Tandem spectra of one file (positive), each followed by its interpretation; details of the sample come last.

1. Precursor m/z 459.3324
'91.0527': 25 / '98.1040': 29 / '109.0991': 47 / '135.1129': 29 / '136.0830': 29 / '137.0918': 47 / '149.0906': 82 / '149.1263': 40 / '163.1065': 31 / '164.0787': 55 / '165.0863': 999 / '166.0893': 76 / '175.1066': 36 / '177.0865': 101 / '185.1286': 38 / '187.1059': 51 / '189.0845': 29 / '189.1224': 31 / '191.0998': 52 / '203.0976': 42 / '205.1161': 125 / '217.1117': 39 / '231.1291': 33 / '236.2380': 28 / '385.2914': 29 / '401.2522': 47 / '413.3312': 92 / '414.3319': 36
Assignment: Small ions: 149.0906 C5H13N2O3+. Ranked ion formulas (unconfirmed): C24H48N2O4P+ (score 0.08, explains 89%). tR 764 s.

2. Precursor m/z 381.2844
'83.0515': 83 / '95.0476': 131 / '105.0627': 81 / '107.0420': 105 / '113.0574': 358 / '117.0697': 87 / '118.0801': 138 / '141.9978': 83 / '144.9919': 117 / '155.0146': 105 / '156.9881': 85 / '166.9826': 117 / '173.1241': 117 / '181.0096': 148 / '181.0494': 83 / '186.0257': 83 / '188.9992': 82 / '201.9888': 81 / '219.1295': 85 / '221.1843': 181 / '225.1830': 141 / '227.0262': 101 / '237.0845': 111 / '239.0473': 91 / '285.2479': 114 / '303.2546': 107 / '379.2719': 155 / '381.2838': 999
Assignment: No annotation. tR 744 s.

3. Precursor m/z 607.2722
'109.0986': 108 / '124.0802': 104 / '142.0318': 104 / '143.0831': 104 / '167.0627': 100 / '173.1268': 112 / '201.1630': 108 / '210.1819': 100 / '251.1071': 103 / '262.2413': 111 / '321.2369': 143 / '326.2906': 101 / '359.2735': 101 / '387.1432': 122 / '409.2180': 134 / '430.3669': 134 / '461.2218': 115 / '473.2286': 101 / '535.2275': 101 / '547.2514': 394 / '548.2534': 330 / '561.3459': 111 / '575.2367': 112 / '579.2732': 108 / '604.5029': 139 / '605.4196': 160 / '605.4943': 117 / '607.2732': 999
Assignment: Best ion formula, uncertain: C29H44NaO12+. tR 800 s.

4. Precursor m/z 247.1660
'107.0614': 109 [C6H7N2+] / '124.0868': 999 [C6H10N3+] / '125.0898': 118 / '148.0867': 346 [C8H10N3+] / '149.0885': 41 / '165.1138': 147 [C8H13N4+] / '166.1149': 24 / '189.1133': 27 / '206.1393': 35
Assignment: Best ion formula, uncertain: C12H19N6+. Confidence 0.74. tR 972 s.

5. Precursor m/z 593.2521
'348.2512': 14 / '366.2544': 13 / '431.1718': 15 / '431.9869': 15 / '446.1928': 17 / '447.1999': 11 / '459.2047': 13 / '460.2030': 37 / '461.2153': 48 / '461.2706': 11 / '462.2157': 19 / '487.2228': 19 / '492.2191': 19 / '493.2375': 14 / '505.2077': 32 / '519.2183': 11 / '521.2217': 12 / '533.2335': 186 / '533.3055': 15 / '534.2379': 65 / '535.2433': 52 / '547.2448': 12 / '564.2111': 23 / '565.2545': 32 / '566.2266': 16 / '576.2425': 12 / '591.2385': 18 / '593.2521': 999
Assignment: Mass differences fit CO to 565.2545, C2H4O2 to 533.2335, C5H8O4 to 461.2153. Ranked ion formulas (unconfirmed): C25H41N2O14+ (score 0.12, explains 93%). tR 738 s.

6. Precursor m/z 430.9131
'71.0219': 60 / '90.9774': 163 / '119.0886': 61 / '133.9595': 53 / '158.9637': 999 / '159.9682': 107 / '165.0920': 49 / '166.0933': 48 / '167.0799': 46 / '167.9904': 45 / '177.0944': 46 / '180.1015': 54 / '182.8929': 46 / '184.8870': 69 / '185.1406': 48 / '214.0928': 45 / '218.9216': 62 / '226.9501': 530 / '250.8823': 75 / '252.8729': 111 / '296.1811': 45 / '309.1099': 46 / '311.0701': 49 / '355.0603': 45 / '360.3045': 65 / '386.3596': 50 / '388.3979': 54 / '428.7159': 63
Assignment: Likely inorganic or metal-containing ion. This scan alone may not settle the call. Confidence 0.72. tR 973 s.

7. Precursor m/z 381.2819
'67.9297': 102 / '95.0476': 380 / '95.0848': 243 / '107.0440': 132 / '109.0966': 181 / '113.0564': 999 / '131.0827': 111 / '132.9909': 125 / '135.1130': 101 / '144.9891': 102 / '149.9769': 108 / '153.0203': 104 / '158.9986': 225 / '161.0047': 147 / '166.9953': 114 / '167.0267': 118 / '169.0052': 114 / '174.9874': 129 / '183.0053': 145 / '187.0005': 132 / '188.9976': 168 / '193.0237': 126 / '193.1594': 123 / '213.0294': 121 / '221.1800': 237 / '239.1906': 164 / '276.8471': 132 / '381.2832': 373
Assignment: No annotation. tR 739 s.

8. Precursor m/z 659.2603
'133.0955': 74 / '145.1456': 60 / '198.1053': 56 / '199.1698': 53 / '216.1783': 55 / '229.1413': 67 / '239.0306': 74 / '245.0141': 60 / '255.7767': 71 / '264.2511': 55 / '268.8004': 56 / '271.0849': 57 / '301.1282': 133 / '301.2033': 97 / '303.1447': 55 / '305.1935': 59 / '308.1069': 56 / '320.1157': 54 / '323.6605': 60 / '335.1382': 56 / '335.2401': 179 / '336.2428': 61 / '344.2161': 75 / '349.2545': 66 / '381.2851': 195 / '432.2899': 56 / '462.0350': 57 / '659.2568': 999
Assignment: Small ions: 145.1456 C6H17N4+, 133.0955 C5H13N2O2+. tR 737 s.

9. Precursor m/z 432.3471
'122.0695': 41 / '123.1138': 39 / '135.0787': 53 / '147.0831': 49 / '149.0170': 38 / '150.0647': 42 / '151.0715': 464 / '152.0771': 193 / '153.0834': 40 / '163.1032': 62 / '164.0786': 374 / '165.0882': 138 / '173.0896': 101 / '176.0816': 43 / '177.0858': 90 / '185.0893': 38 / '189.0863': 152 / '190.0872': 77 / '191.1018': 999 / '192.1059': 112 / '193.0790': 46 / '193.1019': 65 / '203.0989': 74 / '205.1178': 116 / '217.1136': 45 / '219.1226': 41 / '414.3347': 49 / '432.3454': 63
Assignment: Best ion formula, uncertain: C27H46NO3+. Much of the strong signal is not assigned to this ion. tR 812 s.

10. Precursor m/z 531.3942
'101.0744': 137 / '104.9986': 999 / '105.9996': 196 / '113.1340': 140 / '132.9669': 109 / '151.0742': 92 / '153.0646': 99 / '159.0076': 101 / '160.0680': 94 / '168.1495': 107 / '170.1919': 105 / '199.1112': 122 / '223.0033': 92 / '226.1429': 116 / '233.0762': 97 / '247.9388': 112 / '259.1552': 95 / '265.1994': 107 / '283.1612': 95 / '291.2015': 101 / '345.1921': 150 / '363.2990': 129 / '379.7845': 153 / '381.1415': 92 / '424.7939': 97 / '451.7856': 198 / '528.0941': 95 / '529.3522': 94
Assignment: Small ions: 170.1919 C11H24N+, 113.1340 C8H17+. tR 863 s.

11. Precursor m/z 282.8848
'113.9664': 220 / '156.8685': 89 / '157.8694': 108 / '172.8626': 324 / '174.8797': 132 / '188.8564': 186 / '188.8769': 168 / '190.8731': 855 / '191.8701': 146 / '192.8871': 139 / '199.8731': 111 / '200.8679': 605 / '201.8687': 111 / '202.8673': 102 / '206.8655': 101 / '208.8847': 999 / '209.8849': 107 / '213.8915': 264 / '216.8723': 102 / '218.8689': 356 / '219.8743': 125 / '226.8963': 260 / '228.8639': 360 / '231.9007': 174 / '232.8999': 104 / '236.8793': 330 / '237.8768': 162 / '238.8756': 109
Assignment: Likely inorganic or metal-containing ion. Confidence 0.80. tR 988 s.

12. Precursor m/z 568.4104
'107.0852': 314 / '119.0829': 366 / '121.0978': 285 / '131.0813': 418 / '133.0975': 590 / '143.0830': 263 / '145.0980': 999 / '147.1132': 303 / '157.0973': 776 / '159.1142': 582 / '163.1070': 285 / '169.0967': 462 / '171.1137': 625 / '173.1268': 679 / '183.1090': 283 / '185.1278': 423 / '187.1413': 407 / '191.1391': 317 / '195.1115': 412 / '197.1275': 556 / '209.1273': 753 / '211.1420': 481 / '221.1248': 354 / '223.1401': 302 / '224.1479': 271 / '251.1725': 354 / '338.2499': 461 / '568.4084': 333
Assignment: Ranked ion formulas (unconfirmed): C34H54N3O4+ (score 0.16, explains 91%). tR 807 s.

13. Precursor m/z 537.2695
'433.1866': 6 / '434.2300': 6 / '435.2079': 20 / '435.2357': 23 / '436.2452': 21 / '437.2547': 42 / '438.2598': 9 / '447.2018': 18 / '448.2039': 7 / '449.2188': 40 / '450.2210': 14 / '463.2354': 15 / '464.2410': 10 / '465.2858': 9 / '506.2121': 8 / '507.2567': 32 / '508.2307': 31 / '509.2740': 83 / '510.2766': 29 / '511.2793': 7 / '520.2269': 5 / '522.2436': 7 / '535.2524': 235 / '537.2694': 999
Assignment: Mass differences fit CO to 509.2740, CH2O to 507.2567. Ranked ion formulas (unconfirmed): C32H38N2NaO4+ (score 0.30, explains 92%); C28H41O10+ (score 0.18, explains 87%). tR 754 s.

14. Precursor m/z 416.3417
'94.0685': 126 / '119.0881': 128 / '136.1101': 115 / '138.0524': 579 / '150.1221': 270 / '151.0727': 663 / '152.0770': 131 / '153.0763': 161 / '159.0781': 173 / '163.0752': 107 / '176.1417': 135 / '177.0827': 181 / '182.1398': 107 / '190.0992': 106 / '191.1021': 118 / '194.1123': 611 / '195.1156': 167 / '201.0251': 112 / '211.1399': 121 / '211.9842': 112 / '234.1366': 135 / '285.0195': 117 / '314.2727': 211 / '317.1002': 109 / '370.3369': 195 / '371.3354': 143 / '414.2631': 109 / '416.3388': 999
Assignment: Mass differences fit CH2O2 to 370.3369. Small ions: 150.1221 C5H16N3O2+. tR 814 s.

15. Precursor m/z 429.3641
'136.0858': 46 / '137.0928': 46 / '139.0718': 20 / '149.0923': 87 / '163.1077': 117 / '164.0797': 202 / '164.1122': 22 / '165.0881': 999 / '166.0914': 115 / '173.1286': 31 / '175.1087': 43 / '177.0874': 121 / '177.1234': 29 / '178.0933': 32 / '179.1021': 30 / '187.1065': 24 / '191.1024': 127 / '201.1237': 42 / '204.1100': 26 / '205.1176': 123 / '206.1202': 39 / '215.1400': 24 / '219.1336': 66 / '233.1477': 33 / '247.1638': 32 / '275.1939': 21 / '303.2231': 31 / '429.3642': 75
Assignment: Ranked ion formulas (unconfirmed): C24H49N2O4+ (score 0.18, explains 88%). tR 898 s.

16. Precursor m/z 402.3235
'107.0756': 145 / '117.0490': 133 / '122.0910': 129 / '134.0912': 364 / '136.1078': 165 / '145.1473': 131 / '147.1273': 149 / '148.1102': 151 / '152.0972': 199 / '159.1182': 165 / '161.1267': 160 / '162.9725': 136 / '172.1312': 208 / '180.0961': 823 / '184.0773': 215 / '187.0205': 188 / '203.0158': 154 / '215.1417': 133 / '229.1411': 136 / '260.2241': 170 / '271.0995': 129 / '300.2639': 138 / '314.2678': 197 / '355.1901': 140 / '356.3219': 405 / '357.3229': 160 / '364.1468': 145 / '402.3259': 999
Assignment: Unknown. tR 807 s.

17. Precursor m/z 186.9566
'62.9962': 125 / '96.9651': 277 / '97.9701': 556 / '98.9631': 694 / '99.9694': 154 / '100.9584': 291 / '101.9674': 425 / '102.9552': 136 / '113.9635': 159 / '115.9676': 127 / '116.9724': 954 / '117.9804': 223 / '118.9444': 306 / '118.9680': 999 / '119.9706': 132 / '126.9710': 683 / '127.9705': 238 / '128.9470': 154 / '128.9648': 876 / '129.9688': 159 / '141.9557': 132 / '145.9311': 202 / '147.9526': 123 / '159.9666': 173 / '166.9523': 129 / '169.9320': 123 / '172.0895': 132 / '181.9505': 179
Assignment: Likely inorganic or metal-containing ion. This scan alone may not settle the call. Confidence 0.78. tR 987 s.

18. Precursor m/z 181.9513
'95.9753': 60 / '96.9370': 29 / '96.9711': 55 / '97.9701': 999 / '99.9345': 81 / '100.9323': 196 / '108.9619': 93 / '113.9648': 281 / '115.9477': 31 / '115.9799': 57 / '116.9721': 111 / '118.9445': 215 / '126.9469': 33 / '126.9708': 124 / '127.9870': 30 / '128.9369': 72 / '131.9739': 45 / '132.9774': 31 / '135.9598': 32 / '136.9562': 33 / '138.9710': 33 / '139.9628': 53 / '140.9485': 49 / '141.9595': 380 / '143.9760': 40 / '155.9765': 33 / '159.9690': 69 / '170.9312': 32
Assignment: Likely inorganic or metal-containing ion. Confidence 0.80. tR 989 s.

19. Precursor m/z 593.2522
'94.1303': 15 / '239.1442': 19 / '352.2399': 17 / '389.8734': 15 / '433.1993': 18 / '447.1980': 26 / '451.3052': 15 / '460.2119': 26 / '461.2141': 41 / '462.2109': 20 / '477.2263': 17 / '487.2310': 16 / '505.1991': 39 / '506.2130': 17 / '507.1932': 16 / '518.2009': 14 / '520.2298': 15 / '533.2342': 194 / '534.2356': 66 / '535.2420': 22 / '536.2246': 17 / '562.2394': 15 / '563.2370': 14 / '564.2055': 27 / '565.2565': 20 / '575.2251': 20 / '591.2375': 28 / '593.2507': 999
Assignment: Mass differences fit CO to 565.2565, C2H4O2 to 533.2342, C5H8O4 to 461.2141, C6H10O4 to 447.1980. Ranked ion formulas (unconfirmed): C25H41N2O14+ (score 0.15, explains 95%). tR 740 s.

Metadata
Organism or sample type: Homo sapiens
Acquired on: maXis
Study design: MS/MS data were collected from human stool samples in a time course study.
Material: stool
Method: maXis instrument, MS/MS
Title: Human Stool Study from Human Stool
